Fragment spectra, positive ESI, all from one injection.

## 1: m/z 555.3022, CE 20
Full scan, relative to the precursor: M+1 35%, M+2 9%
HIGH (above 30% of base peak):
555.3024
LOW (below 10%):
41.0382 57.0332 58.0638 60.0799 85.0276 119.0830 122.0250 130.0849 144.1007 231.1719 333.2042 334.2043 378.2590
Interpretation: Fragments with one fitting formula: 60.0799 C3H10N+, 58.0638 C3H8N+, 57.0332 C3H5O+, 41.0382 C3H5+. RT 10.2 min.

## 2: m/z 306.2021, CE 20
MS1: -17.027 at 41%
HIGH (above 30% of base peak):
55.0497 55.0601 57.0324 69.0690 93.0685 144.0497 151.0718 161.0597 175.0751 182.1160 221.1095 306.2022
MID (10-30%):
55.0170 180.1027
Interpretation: Tentative composition C18H28NO3+. A better scan would help confirm this. RT 10.2 min.

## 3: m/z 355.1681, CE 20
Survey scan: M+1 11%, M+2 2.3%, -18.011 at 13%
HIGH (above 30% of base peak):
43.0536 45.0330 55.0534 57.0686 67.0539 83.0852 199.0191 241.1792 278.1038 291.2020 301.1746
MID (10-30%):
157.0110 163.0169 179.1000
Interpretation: Tentative composition C16H28NaO7+. A better scan would help confirm this. RT 10.2 min.
Chance of each structure for C16H28O7 [M+Na]+: CC1CCC(C(C)C)C(OC2OC(C(=O)O)C(O)C(O)C2O)C1: 15%; none of these: 85%

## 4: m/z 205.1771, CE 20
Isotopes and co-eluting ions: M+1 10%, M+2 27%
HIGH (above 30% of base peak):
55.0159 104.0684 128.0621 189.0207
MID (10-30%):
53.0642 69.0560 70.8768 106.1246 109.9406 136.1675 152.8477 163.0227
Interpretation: Tentative composition C11H25O3+. A better scan would help confirm this. Some main peaks are unassigned, so the spectrum may be mixed. RT 10.2 min.

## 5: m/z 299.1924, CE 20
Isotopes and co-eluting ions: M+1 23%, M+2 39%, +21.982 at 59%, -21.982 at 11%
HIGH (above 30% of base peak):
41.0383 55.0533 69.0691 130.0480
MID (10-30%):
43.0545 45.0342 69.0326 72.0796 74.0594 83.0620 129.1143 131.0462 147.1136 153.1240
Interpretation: Tentative composition C15H27N2O4+. A better scan would help confirm this. RT 10.2 min.

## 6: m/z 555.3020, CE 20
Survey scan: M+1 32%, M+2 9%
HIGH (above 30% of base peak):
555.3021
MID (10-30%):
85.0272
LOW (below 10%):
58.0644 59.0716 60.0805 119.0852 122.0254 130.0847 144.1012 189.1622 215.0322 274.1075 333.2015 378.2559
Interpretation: Fragments with one fitting formula: 60.0805 C3H10N+, 58.0644 C3H8N+. RT 10.2 min.

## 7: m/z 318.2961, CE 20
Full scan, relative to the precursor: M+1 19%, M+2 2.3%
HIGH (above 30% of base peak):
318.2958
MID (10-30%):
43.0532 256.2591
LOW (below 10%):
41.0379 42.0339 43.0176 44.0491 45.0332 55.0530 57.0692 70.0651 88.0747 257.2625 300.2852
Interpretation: Composition C18H40NO3+; not identified further. A better scan would help confirm this. RT 10.2 min.

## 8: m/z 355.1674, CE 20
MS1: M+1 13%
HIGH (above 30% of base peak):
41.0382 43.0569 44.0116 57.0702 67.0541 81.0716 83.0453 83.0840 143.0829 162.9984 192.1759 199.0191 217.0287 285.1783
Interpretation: Tentative composition C16H28NaO7+. A better scan would help confirm this. RT 10.2 min.
Chance of each structure for C16H28O7 [M+Na]+: CC1CCC(C(C)C)C(OC2OC(C(=O)O)C(O)C(O)C2O)C1: 15%; none of these: 85%

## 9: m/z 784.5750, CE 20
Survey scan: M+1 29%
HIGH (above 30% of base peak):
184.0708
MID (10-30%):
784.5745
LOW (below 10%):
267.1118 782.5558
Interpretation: Probably PC 36:3, C44H82NO8P, as [M+H]+. RT 10.2 min.

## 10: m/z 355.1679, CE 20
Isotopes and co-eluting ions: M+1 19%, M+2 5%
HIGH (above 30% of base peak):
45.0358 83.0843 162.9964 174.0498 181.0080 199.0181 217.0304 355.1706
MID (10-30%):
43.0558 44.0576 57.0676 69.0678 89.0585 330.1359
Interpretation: Tentative composition C16H28NaO7+. A better scan would help confirm this. RT 10.2 min.
Chance of each structure for C16H28O7 [M+Na]+: CC1CCC(C(C)C)C(OC2OC(C(=O)O)C(O)C(O)C2O)C1: 15%; none of these: 85%

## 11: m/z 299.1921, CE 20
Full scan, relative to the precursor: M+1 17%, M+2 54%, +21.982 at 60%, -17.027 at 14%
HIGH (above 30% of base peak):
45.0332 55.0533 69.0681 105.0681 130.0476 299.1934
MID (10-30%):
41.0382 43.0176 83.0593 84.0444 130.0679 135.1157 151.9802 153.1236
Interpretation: Tentative composition C15H27N2O4+. A better scan would help confirm this. RT 10.2 min.

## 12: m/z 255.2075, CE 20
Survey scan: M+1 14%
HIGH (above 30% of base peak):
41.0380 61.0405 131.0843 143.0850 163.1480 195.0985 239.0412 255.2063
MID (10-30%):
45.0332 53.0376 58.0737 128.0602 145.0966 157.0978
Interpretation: Fragments with one fitting formula: 163.1480 C12H19+, 45.0332 C2H5O+, 41.0380 C3H5+. RT 10.2 min.

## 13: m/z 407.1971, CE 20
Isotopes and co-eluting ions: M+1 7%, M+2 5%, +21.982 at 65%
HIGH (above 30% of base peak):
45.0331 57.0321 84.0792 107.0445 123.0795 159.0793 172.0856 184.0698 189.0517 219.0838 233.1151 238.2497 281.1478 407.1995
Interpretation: Fragments with one fitting formula: 84.0792 C5H10N+, 57.0321 C3H5O+, 45.0331 C2H5O+. Often a marker: 84.0792 (lysine or pipecolate immonium); isomers are possible. RT 10.2 min.

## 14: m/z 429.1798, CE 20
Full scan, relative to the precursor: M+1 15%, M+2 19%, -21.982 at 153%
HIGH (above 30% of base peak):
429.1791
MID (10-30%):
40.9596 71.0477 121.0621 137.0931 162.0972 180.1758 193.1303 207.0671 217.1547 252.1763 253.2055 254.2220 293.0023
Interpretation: Unknown. RT 10.2 min.

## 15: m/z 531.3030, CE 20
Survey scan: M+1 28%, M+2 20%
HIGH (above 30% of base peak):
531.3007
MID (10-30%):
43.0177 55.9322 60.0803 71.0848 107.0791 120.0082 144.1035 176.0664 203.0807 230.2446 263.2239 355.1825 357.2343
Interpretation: Fragments with one fitting formula: 107.0791 C3H11N2O2+, 71.0848 C5H11+, 60.0803 C3H10N+, 43.0177 C2H3O+. RT 10.2 min.

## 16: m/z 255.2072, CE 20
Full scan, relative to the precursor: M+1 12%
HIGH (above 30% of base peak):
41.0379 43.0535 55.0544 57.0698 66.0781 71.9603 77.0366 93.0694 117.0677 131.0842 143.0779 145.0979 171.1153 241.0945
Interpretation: Tentative formulas, best first: C19H27+ 0.21; C14H27N2O2+ 0.13. Fragments with one fitting formula: 57.0698 C4H9+, 55.0544 C4H7+, 43.0535 C3H7+, 41.0379 C3H5+. RT 10.2 min.

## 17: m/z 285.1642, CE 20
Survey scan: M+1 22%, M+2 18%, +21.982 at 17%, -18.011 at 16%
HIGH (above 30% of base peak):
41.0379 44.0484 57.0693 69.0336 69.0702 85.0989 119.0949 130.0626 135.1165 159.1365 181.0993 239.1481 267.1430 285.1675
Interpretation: Fragments with one fitting formula: 85.0989 C6H13+, 69.0702 C5H9+, 57.0693 C4H9+, 44.0484 C2H6N+, 41.0379 C3H5+. RT 10.2 min.

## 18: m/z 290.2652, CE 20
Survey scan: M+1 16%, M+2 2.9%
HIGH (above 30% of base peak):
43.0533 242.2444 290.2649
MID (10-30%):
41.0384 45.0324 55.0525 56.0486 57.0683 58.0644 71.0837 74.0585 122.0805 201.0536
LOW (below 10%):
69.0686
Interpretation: Ion C16H36NO3+, likely [M+H]+ of C16H35NO3; structure open. Class: Organonitrogen compounds. A better scan would help confirm this. RT 10.2 min.
Chance of each structure for C16H35NO3 [M+H]+: N,N-bis(2-hydroxyethyl)dodecan-1-amine oxide, CCCCCCCCCCCC[N+]([O-])(CCO)CCO: 44%; none of these: 56%

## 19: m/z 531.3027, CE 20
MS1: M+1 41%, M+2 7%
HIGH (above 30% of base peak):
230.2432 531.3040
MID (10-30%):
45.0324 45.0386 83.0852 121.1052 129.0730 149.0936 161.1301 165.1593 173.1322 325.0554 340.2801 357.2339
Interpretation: Fragments with one fitting formula: 83.0852 C6H11+, 45.0324 C2H5O+. RT 10.2 min.

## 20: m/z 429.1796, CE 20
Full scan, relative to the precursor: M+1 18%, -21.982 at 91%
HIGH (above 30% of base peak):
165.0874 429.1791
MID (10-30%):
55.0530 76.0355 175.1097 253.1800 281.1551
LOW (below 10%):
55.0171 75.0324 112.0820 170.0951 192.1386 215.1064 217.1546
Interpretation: Fragments with one fitting formula: 55.0530 C4H7+, 55.0171 C3H3O+. RT 10.2 min.

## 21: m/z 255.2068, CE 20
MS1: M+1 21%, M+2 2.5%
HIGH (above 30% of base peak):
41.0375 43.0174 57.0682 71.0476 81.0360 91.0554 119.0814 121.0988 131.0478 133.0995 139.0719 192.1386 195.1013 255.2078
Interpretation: Fragments with one fitting formula: 57.0682 C4H9+, 43.0174 C2H3O+, 41.0375 C3H5+. RT 10.2 min.

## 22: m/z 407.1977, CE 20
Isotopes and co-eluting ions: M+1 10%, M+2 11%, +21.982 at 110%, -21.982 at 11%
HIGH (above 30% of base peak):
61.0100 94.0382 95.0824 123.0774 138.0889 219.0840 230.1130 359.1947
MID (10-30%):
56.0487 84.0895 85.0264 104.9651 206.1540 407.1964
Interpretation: Tentative formulas, best first: C21H31N2O4S+ 0.17. Mass differences fit CH4S to 359.1947. Fragments with one fitting formula: 56.0487 C3H6N+. RT 10.2 min.

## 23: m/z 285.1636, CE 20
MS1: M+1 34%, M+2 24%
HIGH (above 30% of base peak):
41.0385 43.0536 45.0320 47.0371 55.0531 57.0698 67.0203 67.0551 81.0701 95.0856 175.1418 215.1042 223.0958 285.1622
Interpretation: Fragments with one fitting formula: 95.0856 C7H11+, 55.0531 C4H7+, 45.0320 C2H5O+, 43.0536 C3H7+, 41.0385 C3H5+. RT 10.2 min.

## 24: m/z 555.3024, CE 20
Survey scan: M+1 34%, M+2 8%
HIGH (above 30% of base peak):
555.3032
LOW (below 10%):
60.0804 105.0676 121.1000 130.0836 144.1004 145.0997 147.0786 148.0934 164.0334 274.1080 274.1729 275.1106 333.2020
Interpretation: Fragments with one fitting formula: 60.0804 C3H10N+. RT 10.2 min.

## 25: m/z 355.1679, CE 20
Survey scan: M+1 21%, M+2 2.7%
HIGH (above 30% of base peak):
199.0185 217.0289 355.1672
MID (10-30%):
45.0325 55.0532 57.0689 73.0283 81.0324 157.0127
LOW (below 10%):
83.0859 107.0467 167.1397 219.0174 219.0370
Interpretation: Tentative composition C16H28NaO7+. A better scan would help confirm this. RT 10.2 min.
Chance of each structure for C16H28O7 [M+Na]+: CC1CCC(C(C)C)C(OC2OC(C(=O)O)C(O)C(O)C2O)C1: 15%; none of these: 85%

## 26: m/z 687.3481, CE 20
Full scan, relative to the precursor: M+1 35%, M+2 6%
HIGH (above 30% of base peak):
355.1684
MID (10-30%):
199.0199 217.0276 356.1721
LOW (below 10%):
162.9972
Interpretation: Tentative composition C32H56NaO14+. Class: Organooxygen compounds. RT 10.2 min.

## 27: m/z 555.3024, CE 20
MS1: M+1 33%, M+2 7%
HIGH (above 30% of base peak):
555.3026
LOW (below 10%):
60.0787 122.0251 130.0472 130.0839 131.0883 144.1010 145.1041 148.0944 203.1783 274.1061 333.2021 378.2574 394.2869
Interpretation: Fragments with one fitting formula: 148.0944 C6H14NO3+, 60.0787 C3H10N+. RT 10.2 min.

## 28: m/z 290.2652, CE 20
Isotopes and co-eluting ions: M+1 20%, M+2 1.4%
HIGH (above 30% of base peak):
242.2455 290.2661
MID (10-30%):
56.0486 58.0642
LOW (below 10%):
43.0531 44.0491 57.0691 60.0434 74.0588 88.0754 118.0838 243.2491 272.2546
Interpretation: Ion C16H36NO3+, likely [M+H]+ of C16H35NO3; structure open. Class: Organonitrogen compounds. RT 10.2 min.
Chance of each structure for C16H35NO3 [M+H]+: N,N-bis(2-hydroxyethyl)dodecan-1-amine oxide, CCCCCCCCCCCC[N+]([O-])(CCO)CCO: 49%; none of these: 51%

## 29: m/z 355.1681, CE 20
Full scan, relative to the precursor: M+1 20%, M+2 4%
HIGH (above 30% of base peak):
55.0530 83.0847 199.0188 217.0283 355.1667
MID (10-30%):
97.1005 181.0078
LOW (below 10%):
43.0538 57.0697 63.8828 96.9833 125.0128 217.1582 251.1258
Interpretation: Tentative composition C16H28NaO7+. A better scan would help confirm this. RT 10.2 min.
Chance of each structure for C16H28O7 [M+Na]+: CC1CCC(C(C)C)C(OC2OC(C(=O)O)C(O)C(O)C2O)C1: 15%; none of these: 85%

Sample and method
Sample origin: Homo sapiens
MS platform: Bruker TIMS tof MS
Preparation in this study: Urine centrifuged, passed through 10 kDa FASP membrane (filtrate and residue collected) or left untreated, water-diluted; reversed-phase C18 LC, Bruker timsTOF/QTOF, positive mode, auto-MS/MS.
Extract: FASP filtrate
Material: urine
Run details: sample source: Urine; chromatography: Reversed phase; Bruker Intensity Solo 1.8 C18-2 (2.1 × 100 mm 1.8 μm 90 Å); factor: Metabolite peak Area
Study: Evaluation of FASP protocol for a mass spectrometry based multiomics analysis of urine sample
